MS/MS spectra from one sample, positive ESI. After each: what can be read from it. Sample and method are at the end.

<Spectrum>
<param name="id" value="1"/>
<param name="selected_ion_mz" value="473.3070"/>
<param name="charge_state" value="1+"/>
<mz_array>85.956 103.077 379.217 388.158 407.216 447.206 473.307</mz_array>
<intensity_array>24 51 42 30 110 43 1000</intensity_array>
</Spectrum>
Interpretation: Ion formula probably C23H46NaO8+. This ion alone may not settle the call. Retention 412 s.

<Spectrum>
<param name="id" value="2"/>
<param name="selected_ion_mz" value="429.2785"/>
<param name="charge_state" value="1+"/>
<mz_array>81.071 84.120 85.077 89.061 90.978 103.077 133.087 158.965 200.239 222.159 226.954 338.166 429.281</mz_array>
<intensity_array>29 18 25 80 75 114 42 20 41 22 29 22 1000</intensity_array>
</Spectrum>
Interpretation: Low-mass fragments fit 103.077 C5H11O2+, 89.061 C4H9O2+, 85.077 C4H9N2+, 81.071 C6H9+. Possible markers: 89.061 (polyethylene glycol unit). Formula: undetermined. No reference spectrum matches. Retention 567 s.

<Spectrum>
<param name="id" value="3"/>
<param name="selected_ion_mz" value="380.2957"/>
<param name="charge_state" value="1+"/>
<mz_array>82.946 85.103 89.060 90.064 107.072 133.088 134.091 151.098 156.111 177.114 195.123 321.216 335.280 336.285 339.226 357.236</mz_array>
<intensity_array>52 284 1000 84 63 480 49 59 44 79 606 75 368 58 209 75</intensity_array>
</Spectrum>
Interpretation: Low-mass fragments fit 89.060 C4H9O2+, 85.103 C6H13+. Possible markers: 89.060 (polyethylene glycol unit). Formula: undetermined. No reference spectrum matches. Retention 425 s.

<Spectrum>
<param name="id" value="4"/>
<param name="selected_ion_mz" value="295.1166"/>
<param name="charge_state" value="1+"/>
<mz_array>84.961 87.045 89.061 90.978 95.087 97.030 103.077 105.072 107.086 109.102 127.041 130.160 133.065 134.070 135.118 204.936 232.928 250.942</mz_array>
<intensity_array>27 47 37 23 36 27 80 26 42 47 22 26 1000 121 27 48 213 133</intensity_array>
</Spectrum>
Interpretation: Mass differences fit C6H10O5 to 133.065. Low-mass fragments fit 103.077 C5H11O2+. Formula: undetermined. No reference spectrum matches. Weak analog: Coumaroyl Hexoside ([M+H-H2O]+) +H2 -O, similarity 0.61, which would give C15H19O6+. Retention 322 s.

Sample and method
Species: Homo sapiens
Acquired on: Q Exactive
Preparation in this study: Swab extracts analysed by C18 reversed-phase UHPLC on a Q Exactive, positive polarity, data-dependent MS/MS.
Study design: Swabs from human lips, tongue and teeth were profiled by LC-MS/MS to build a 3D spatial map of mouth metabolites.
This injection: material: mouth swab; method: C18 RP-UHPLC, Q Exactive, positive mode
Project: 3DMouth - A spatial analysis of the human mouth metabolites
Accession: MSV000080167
